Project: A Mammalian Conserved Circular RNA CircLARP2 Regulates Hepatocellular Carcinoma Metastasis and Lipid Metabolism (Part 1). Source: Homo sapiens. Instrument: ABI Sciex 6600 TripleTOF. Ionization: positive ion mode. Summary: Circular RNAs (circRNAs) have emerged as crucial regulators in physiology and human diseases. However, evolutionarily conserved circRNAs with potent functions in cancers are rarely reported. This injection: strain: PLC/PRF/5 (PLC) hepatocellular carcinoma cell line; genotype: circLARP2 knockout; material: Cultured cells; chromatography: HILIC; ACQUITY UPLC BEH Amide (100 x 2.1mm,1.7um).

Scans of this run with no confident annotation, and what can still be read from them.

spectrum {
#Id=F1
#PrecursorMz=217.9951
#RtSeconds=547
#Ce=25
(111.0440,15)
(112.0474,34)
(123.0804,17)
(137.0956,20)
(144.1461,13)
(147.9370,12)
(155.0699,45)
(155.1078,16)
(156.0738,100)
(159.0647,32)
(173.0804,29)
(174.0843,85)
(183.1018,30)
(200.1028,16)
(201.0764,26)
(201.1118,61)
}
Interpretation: Unassigned.

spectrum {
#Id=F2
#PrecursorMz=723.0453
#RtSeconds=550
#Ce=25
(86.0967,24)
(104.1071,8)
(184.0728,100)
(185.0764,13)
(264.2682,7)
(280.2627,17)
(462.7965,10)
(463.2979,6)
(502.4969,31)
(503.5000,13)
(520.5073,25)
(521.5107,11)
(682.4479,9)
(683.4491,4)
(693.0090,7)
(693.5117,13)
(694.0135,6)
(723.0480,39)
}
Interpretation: By mass alone: 104.1071 C5H14NO+, 86.0967 C5H12N+.

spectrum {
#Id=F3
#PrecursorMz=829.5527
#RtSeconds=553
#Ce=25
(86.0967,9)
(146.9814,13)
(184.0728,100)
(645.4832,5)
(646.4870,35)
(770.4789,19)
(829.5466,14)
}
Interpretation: Best ion formula, uncertain: C46H80NNaO8P+. Likely class: Glycerophospholipids. What was isolated is the M+1 isotope of that ion. Confidence 0.88.

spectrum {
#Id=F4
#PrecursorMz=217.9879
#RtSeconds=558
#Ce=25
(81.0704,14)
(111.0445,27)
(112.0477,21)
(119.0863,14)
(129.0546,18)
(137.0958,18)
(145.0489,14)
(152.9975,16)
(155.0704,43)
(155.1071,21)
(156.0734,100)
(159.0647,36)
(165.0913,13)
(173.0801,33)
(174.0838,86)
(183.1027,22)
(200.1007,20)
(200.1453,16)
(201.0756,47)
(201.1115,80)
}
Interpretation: Unassigned. The spectrum may be mixed.

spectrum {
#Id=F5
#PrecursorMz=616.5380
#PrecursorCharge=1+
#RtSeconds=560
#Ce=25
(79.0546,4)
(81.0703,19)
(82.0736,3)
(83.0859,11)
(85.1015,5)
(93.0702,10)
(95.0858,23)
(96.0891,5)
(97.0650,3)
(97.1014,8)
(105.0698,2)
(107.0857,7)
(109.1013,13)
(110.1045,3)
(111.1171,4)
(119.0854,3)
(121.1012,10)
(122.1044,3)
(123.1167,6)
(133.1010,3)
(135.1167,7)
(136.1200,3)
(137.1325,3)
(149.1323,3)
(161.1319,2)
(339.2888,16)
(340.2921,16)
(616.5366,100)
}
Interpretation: Best ion formula, uncertain: C40H71O4+.

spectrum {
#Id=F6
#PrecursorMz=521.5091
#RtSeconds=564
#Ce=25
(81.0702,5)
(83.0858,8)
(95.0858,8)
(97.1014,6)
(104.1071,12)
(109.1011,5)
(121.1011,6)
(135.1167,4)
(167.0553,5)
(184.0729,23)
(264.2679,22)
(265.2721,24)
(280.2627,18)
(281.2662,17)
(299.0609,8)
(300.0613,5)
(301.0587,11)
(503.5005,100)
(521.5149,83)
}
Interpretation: Best ion formula, uncertain: C34H66NO2+. What was isolated is the M+1 isotope of that ion.

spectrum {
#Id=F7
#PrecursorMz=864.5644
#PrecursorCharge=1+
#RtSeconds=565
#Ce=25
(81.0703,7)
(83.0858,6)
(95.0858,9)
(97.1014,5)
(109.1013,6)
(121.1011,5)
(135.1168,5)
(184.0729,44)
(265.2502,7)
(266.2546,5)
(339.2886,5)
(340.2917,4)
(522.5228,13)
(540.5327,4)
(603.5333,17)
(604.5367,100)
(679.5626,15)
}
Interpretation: By mass alone: 135.1168 C10H15+, 121.1011 C9H13+, 109.1013 C8H13+, 97.1014 C7H13+, 95.0858 C7H11+, 83.0858 C6H11+, 81.0703 C6H9+.

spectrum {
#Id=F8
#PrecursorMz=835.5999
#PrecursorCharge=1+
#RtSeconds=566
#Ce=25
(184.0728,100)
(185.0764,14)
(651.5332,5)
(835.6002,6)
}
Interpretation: Probably PC 40:6, C48H84NO8P, as [M+H]+. What was isolated is the M+1 isotope of that ion. Confidence 0.70.

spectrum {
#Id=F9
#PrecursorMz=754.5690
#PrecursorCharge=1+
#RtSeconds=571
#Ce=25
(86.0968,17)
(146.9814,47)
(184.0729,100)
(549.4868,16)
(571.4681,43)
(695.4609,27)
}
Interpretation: By mass alone: 86.0968 C5H12N+. Formula candidates: C41H82NNaO7P+ 0.44. The spectrum may be mixed.

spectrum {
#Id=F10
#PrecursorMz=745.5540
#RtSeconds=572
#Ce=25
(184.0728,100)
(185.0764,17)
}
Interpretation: Best ion formula, uncertain: C41H79NO8P+.

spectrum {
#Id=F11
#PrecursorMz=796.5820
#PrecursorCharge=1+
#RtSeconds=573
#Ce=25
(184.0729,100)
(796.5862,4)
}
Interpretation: Best ion formula, uncertain: C45H83NO8P+. Likely class: Glycerophospholipids. Confidence 0.88.
Assigned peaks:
  184.0729 C5H15NO4P+
  796.5862 C45H83NO8P+ (precursor)

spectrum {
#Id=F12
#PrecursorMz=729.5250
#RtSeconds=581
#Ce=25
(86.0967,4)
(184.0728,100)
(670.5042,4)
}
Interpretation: Probably PC 32:3, C40H74NO8P, as [M+H]+. What was isolated is the M+1 isotope of that ion. Confidence 0.70. The spectrum may be mixed.

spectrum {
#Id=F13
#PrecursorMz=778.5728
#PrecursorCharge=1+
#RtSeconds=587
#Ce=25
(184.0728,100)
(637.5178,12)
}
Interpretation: Best ion formula, uncertain: C45H81NO7P+. Confidence 0.81.
Assigned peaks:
  184.0728 C5H15NO4P+

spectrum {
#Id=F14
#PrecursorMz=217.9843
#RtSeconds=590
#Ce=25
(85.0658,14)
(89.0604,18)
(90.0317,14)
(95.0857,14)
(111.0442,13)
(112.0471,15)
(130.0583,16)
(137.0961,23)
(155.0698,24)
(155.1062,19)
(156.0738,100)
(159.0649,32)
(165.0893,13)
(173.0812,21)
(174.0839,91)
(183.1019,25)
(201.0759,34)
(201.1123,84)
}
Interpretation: Unassigned.

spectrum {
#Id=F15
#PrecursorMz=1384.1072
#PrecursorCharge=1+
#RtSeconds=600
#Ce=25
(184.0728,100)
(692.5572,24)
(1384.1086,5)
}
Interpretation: Probably PC O-30:0, C38H78NO7P, as [2M+H]+. This ion alone may not settle the call. Confidence 0.84.
Assigned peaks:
  184.0728 C5H15NO4P+
  1384.1086 C76H157N2O14P2+ (precursor)

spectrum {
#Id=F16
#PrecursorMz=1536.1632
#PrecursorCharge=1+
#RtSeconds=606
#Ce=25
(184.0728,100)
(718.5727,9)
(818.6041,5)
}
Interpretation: A weak lead: PC O-36:4, C44H82NO7P, [2M+H]+. This ion alone may not settle the call. Confidence 0.68.
Assigned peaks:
  184.0728 C5H15NO4P+

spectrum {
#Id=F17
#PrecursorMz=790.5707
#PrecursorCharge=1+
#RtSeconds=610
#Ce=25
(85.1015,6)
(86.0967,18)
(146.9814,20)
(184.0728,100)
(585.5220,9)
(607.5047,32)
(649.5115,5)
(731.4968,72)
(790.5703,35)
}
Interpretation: Best ion formula, uncertain: C44H82NNaO7P+. Likely class: Glycerophospholipids. This ion alone may not settle the call. Confidence 0.89.
Assigned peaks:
  85.1015 C6H13+
  86.0967 C5H12N+
  146.9814 C2H5NaO4P+
  585.5220 C37H70NaO3+
  731.4968 C41H73NaO7P+ (C3H9N lost)
  790.5703 C44H82NNaO7P+ (precursor)

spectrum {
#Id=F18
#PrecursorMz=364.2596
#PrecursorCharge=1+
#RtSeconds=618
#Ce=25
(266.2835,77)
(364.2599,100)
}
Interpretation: Composition C18H39NO4P+; not identified further. Possibly formed in the source. Confidence 0.98.
Assigned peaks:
  266.2835 C18H36N+ (H3PO4 lost)
  364.2599 C18H39NO4P+ (precursor)

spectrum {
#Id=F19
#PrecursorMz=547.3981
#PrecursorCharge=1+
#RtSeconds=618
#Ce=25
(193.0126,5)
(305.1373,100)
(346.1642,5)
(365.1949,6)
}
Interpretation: Composition C33H55O6+; not identified further.
